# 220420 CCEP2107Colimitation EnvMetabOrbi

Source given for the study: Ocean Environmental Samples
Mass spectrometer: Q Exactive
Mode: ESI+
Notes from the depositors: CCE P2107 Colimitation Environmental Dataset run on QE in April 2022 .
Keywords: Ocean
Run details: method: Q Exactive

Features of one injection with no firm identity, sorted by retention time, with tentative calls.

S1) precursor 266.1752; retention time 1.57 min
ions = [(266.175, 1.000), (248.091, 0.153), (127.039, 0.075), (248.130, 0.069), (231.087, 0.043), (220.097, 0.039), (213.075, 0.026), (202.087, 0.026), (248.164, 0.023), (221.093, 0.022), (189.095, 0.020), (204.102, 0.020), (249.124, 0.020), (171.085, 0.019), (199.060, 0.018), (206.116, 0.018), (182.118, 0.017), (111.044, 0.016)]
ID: Ion formula probably C15H24NO3+.

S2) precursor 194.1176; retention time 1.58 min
ions = [(194.118, 1.000, "C11H16NO2+ precursor"), (166.086, 0.152, "C9H12NO2+"), (176.071, 0.136), (176.107, 0.096, "C11H14NO+"), (148.076, 0.063, "C9H10NO+"), (135.044, 0.044, "C8H7O2+"), (121.089, 0.042), (147.117, 0.026), (148.112, 0.026, "C10H14N+"), (152.071, 0.022, "C8H10NO2+"), (162.091, 0.020, "C10H12NO+"), (120.081, 0.017, "C8H10N+"), (85.029, 0.016, "C4H5O2+"), (134.096, 0.013, "C9H12N+"), (138.055, 0.013, "C7H8NO2+"), (93.070, 0.012, "C7H9+"), (149.071, 0.011), (135.080, 0.011)]
ID: C11H16NO2+; most likely C11H15NO2 as [M+H]+. No structure assigned. (p = 0.86)

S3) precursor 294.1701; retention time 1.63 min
ions = [(294.171, 1.000, "C16H24NO4+ precursor"), (276.121, 0.054), (277.117, 0.049), (276.085, 0.037), (111.044, 0.029, "C6H7O2+"), (221.117, 0.027, "C13H17O3+"), (249.125, 0.023), (276.162, 0.022), (152.071, 0.022, "C8H10NO2+"), (83.049, 0.019, "C5H7O+"), (262.128, 0.019), (201.067, 0.018), (113.060, 0.018, "C6H9O2+"), (213.076, 0.017), (129.055, 0.017, "C6H9O3+"), (99.044, 0.016, "C5H7O2+"), (85.029, 0.016, "C4H5O2+"), (97.029, 0.016, "C5H5O2+")]
ID: Ion formula probably C16H24NO4+. (p = 0.54)

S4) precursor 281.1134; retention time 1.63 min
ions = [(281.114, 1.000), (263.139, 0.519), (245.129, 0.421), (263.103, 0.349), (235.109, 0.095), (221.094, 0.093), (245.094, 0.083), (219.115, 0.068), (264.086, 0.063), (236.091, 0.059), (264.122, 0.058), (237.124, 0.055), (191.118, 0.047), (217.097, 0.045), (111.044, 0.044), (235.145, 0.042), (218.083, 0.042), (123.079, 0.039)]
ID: Ion formula probably C13H17N2O5+. Another ion of the same compound would help confirm this.

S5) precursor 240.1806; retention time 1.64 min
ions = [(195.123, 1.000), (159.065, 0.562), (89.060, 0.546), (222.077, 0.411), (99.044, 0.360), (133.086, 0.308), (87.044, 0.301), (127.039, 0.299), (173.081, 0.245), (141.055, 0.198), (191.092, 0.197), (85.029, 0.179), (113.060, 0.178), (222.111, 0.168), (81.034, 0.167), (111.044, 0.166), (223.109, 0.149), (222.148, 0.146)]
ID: C10H26NO5+; most likely C10H22O5 as [M+NH4]+. No structure assigned.

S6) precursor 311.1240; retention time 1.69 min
ions = [(311.124, 1.000, "C14H19N2O6+ precursor"), (293.114, 0.604, "C14H17N2O5+"), (136.076, 0.324, "C8H10NO+"), (294.099, 0.237), (293.151, 0.224), (126.055, 0.202, "C6H8NO2+"), (265.120, 0.188, "C13H17N2O4+"), (275.103, 0.152, "C14H15N2O4+"), (153.103, 0.147, "C8H13N2O+"), (124.076, 0.146, "C7H10NO+"), (232.097, 0.144, "C13H14NO3+"), (248.091, 0.137), (224.128, 0.132, "C12H18NO3+"), (294.139, 0.121), (247.110, 0.112), (276.086, 0.106, "C14H14NO5+"), (275.138, 0.101), (266.101, 0.096)]
ID: C14H19N2O6+; most likely C14H18N2O6 as [M+H]+. No structure assigned. Class: Carboxylic acids and derivatives. (p = 0.73)

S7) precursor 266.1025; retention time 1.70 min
ions = [(248.091, 1.000, "C13H14NO4+"), (266.099, 0.887), (220.097, 0.204, "C12H14NO3+"), (127.039, 0.188, "C6H7O3+"), (248.130, 0.160), (202.086, 0.129, "C12H12NO2+"), (204.102, 0.115, "C12H14NO2+"), (188.071, 0.103, "C11H10NO2+"), (174.091, 0.096, "C11H12NO+"), (249.123, 0.092), (230.081, 0.088, "C13H12NO3+"), (138.128, 0.070), (248.164, 0.068), (213.076, 0.066, "C10H13O5+"), (221.093, 0.064), (176.107, 0.064, "C11H14NO+"), (220.132, 0.063), (160.076, 0.060, "C10H10NO+")]
ID: C13H16NO5+; most likely C13H15NO5 as [M+H]+. No structure assigned. A better scan would help confirm this. (p = 0.84)

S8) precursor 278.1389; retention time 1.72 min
ions = [(278.140, 1.000, "C15H20NO4+ precursor"), (260.130, 0.055), (126.055, 0.055, "C6H8NO2+"), (243.087, 0.047), (111.044, 0.039, "C6H7O2+"), (158.081, 0.033, "C7H12NO3+"), (260.092, 0.030), (125.060, 0.028, "C7H9O2+"), (232.133, 0.027, "C14H18NO2+"), (225.077, 0.025), (83.049, 0.024, "C5H7O+"), (261.126, 0.024), (197.081, 0.023, "C10H13O4+"), (246.135, 0.023), (95.049, 0.023, "C6H7O+"), (110.060, 0.023, "C6H8NO+"), (151.076, 0.022, "C9H11O2+"), (126.091, 0.021, "C7H12NO+")]
ID: Composition C15H20NO4+; not identified further. (p = 0.99)

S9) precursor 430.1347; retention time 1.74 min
ions = [(395.094, 1.000), (377.083, 0.706), (349.093, 0.591, "C17H17O8+"), (377.130, 0.493), (413.104, 0.465), (367.101, 0.397), (359.114, 0.373), (85.029, 0.354, "C4H5O2+"), (331.081, 0.306, "C17H15O7+"), (395.136, 0.271), (303.086, 0.268, "C16H15O6+"), (97.029, 0.265, "C5H5O2+"), (257.081, 0.261, "C15H13O4+"), (331.119, 0.243), (159.066, 0.223, "C7H11O4+"), (111.044, 0.218, "C6H7O2+"), (313.070, 0.214, "C17H13O6+"), (99.044, 0.214, "C5H7O2+")]
ID: C18H24NO11+; most likely C18H20O11 as [M+NH4]+. No structure assigned. (p = 0.97)

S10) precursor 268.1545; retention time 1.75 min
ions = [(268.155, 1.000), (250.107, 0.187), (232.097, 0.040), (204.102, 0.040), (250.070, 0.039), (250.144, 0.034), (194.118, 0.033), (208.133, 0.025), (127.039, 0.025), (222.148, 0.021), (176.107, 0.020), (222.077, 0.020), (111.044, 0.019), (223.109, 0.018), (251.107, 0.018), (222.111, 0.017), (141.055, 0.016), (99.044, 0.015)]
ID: Composition C14H22NO4+; not identified further.

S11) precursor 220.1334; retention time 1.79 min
ions = [(220.133, 1.000, "C13H18NO2+ precursor"), (170.081, 0.210), (128.071, 0.121, "C6H10NO2+"), (111.044, 0.117, "C6H7O2+"), (83.049, 0.064, "C5H7O+"), (126.055, 0.057, "C6H8NO2+"), (188.092, 0.054), (84.045, 0.052, "C4H6NO+"), (110.060, 0.038, "C6H8NO+"), (202.123, 0.033, "C13H16NO+"), (152.071, 0.026, "C8H10NO2+"), (202.086, 0.023), (174.091, 0.023, "C11H12NO+"), (90.055, 0.022, "C3H8NO2+"), (82.065, 0.020, "C5H8N+"), (147.104, 0.019), (185.081, 0.018), (98.060, 0.018, "C5H8NO+")]
ID: C13H18NO2+; most likely C13H17NO2 as [M+H]+. No structure assigned. (p = 0.79)

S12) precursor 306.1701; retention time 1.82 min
ions = [(306.171, 1.000, "C17H24NO4+ precursor"), (271.083, 0.038), (253.071, 0.036), (225.076, 0.035), (96.081, 0.032, "C6H10N+"), (130.086, 0.032, "C6H12NO2+"), (179.071, 0.030, "C10H11O3+"), (271.115, 0.029), (87.044, 0.029, "C4H7O2+"), (288.164, 0.028), (289.121, 0.027), (207.065, 0.026, "C11H11O4+"), (253.108, 0.025), (274.144, 0.024, "C16H20NO3+"), (288.126, 0.024), (243.086, 0.022), (288.089, 0.020), (95.049, 0.020, "C6H7O+")]
ID: Ion formula probably C17H24NO4+. (p = 0.72)

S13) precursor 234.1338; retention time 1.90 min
ions = [(142.086, 1.000, "C7H12NO2+"), (128.071, 0.875, "C6H10NO2+"), (202.108, 0.829, "C9H16NO4+"), (160.097, 0.727, "C7H14NO3+"), (170.081, 0.627, "C8H12NO3+"), (111.044, 0.624, "C6H7O2+"), (184.097, 0.573, "C9H14NO3+"), (83.049, 0.534, "C5H7O+"), (110.060, 0.525, "C6H8NO+"), (125.060, 0.509, "C7H9O2+"), (217.108, 0.426, "C10H17O5+"), (99.044, 0.417, "C5H7O2+"), (157.086, 0.286, "C8H13O3+"), (124.076, 0.281, "C7H10NO+"), (199.097, 0.256, "C10H15O4+"), (152.071, 0.237, "C8H10NO2+"), (143.071, 0.233, "C7H11O3+"), (173.081, 0.232, "C8H13O4+")]
ID: Tentatively N-(4-hydroxy-2,5-dimethoxy-6-methyloxan-3-yl)acetamide, COC1OC(C)C(OC)C(O)C1NC(C)=O or a related isomer (C10H19NO5, [M+H]+). (p = 0.50)

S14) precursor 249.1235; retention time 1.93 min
ions = [(249.124, 1.000, "C13H17N2O3+ precursor"), (231.114, 0.120, "C13H15N2O2+"), (231.149, 0.080), (232.134, 0.054), (144.066, 0.045, "C6H10NO3+"), (203.119, 0.035), (231.079, 0.033), (127.039, 0.028, "C6H7O3+"), (172.098, 0.027, "C8H14NO3+"), (190.071, 0.021), (232.099, 0.020), (205.134, 0.018, "C12H17N2O+"), (203.083, 0.018), (221.129, 0.017, "C12H17N2O2+"), (204.087, 0.017), (95.049, 0.017, "C6H7O+"), (231.039, 0.016), (81.070, 0.015, "C6H9+")]
ID: Ion formula probably C13H17N2O3+. (p = 0.81)

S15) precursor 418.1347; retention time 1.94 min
ions = [(383.094, 1.000), (365.087, 0.870, "C17H17O9+"), (337.092, 0.843, "C16H17O8+"), (319.082, 0.675, "C16H15O7+"), (365.125, 0.555), (355.102, 0.466, "C16H19O9+"), (383.136, 0.423), (319.118, 0.420), (347.077, 0.403, "C17H15O8+"), (291.087, 0.391, "C15H15O6+"), (347.113, 0.375), (273.079, 0.306), (273.110, 0.301), (309.097, 0.297, "C15H17O7+"), (401.103, 0.293), (275.091, 0.281, "C15H15O5+"), (229.087, 0.259, "C14H13O3+"), (337.129, 0.258)]
ID: Ion formula probably C17H24NO11+. (p = 0.85)
